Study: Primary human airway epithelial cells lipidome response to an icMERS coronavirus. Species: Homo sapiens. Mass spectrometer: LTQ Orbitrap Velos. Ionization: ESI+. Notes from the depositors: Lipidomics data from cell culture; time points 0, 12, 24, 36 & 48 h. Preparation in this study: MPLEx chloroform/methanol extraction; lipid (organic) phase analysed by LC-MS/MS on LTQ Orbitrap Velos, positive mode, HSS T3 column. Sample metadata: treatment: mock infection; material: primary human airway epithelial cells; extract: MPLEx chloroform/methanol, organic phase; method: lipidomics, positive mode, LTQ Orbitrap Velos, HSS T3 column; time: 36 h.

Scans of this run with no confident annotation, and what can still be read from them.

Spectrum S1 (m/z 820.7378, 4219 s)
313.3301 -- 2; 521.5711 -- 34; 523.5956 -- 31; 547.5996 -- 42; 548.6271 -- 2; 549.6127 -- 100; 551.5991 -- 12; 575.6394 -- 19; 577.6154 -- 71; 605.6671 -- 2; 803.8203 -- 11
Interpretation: Composition C51H98NO6+; not identified further. A better scan would help confirm this.

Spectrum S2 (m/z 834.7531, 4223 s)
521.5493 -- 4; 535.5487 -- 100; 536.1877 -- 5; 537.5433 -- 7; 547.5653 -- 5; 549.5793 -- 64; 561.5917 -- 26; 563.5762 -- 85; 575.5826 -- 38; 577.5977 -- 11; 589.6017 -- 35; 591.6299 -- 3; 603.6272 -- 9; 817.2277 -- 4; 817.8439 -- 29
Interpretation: Composition C52H100NO6+; not identified further. A better scan would help confirm this.

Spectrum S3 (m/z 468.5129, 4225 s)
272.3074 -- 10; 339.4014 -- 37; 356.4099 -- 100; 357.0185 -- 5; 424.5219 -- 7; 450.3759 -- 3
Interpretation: Composition C31H66NO+; not identified further. A better scan would help confirm this. Some main peaks are unassigned, so the spectrum may be mixed.

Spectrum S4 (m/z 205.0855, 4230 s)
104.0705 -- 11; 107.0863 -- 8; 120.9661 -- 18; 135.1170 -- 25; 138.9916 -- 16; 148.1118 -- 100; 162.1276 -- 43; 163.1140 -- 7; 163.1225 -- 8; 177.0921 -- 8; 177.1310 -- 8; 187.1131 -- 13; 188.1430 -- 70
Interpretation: Best ion formula, uncertain: C12H13O3+. This spectrum alone may not be enough to confirm it.

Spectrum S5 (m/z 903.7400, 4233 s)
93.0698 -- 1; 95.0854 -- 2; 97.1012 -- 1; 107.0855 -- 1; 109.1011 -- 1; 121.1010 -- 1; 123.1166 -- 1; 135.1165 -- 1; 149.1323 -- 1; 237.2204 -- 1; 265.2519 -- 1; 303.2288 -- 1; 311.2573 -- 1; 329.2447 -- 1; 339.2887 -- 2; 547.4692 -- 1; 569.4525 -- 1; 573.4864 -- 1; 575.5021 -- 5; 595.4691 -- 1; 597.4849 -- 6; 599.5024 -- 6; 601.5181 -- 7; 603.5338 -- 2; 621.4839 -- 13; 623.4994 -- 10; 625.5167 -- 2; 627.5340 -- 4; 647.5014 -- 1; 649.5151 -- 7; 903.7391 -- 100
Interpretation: Ion C57H100NaO6+, likely [M+Na]+ of C57H100O6; structure open. Class: Glycerolipids.
Peaks:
- 903.7391 = precursor
- 647.5014 = C41H68NaO4+
- 339.2887 = C21H39O3+
- 329.2447 = C20H34NaO2+
- 311.2573 = C19H35O3+
- 303.2288 = C18H32NaO2+
- 265.2519 = C18H33O+
- 237.2204 = C16H29O+
- 149.1323 = C11H17+
- 135.1165 = C10H15+
- 123.1166 = C9H15+
- 121.1010 = C9H13+
- 109.1011 = C8H13+
- 107.0855 = C8H11+
- 97.1012 = C7H13+
- 95.0854 = C7H11+
- 93.0698 = C7H9+

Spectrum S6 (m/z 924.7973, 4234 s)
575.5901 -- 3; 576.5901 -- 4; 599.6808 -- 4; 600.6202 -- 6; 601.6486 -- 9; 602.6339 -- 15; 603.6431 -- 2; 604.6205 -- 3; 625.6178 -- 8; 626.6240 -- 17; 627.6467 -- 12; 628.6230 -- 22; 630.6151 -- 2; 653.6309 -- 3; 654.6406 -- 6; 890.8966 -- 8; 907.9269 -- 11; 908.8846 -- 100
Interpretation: Best ion formula, uncertain: C59H106NO6+. Some main peaks are unassigned, so the spectrum may be mixed.

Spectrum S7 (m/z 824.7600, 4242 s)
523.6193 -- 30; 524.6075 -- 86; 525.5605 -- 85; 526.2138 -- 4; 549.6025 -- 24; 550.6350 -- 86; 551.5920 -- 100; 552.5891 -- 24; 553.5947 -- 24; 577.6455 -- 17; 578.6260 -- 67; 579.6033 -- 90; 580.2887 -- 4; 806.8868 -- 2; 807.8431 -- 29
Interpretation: Best ion formula, uncertain: C51H100NO6+. What was isolated is the M+2 isotope of that ion.

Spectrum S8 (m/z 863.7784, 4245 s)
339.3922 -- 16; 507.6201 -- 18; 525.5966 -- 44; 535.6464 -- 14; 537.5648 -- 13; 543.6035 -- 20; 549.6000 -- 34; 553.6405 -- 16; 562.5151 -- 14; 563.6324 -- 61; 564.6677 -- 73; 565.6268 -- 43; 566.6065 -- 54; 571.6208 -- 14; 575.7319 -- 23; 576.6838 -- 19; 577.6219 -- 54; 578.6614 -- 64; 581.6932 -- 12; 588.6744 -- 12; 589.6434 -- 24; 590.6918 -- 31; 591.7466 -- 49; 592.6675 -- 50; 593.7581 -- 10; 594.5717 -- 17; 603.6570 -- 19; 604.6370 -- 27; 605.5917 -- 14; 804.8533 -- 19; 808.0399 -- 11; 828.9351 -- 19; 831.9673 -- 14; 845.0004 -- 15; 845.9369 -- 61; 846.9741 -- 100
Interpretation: Best ion formula, uncertain: C53H103N2O6+. This ion alone may not settle the call.

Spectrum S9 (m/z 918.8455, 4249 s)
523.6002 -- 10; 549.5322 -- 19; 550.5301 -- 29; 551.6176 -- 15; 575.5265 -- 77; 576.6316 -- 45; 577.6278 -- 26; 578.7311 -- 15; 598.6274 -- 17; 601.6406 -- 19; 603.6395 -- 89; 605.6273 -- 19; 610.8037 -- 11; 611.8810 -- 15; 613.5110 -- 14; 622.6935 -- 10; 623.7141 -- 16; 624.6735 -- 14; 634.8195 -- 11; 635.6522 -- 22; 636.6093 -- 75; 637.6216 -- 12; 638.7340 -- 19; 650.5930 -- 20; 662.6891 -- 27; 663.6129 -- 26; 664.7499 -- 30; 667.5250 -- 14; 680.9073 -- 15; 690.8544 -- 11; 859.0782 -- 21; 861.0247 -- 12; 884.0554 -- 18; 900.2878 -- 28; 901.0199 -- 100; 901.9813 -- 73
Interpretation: Best ion formula, uncertain: C58H112NO6+.

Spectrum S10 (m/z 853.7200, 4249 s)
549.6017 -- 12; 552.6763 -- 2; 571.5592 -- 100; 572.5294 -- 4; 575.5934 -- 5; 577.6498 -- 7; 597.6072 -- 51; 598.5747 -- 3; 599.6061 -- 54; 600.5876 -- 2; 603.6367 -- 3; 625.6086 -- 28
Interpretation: Best ion formula, uncertain: C53H98NaO6+. A better scan would help confirm this.

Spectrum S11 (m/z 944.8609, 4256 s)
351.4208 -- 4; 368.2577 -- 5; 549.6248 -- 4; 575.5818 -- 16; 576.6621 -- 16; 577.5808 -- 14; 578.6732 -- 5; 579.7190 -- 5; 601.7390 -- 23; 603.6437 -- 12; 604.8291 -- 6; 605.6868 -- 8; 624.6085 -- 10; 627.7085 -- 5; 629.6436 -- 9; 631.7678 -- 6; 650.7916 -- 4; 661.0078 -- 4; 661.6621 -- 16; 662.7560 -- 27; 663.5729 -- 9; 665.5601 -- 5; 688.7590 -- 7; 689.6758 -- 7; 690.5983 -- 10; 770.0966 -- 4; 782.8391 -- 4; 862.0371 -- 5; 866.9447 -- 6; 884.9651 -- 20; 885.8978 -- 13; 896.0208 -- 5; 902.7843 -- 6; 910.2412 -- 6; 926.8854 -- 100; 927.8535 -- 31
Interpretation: Best ion formula, uncertain: C60H114NO6+.

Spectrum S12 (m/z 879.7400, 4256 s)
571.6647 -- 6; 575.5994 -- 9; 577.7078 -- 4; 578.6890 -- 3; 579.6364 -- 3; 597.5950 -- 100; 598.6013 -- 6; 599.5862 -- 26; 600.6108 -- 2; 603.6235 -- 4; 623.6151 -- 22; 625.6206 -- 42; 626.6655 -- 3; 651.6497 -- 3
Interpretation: Ion C55H100NaO6+, likely [M+Na]+ of C55H100O6; structure open. Class: Glycerolipids. A better scan would help confirm this.

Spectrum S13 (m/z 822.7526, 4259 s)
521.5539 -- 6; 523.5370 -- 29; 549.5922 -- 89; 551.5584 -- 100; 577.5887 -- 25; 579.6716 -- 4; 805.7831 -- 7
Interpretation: Composition C51H100NO6+; not identified further. A better scan would help confirm this.

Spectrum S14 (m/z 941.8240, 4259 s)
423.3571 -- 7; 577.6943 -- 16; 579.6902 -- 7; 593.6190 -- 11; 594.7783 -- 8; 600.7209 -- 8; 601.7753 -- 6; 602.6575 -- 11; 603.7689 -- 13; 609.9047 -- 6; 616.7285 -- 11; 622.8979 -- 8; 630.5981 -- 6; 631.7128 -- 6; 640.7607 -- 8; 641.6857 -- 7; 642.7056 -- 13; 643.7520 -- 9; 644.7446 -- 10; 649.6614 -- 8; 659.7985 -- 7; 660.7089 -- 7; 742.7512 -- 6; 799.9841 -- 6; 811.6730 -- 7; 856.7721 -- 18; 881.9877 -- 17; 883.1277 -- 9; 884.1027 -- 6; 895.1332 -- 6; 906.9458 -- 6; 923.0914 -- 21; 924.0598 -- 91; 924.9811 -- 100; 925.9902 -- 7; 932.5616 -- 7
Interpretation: Best ion formula, uncertain: C59H109N2O6+. This ion alone may not settle the call.

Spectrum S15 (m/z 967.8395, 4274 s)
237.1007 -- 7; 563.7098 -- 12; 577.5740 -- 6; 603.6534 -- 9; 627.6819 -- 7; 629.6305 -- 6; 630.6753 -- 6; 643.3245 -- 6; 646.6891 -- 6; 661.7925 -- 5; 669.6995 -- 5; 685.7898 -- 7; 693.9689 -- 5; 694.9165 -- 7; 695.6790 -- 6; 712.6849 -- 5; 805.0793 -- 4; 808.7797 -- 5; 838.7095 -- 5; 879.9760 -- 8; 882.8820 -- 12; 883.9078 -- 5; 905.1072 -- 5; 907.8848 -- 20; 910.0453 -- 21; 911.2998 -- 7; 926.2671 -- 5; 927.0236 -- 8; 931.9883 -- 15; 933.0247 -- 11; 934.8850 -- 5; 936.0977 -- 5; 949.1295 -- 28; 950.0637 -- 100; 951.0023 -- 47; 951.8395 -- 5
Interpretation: Best ion formula, uncertain: C61H111N2O6+. This ion alone may not settle the call.

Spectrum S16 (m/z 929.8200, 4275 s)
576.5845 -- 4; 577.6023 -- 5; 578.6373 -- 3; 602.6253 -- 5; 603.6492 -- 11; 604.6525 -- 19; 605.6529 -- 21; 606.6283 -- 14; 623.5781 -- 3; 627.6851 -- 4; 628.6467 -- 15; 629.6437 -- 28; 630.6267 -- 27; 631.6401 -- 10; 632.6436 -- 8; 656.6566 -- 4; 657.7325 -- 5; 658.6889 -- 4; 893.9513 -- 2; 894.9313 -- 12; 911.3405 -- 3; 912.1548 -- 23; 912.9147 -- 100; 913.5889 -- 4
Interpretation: Best ion formula, uncertain: C58H109N2O6+. This ion alone may not settle the call.
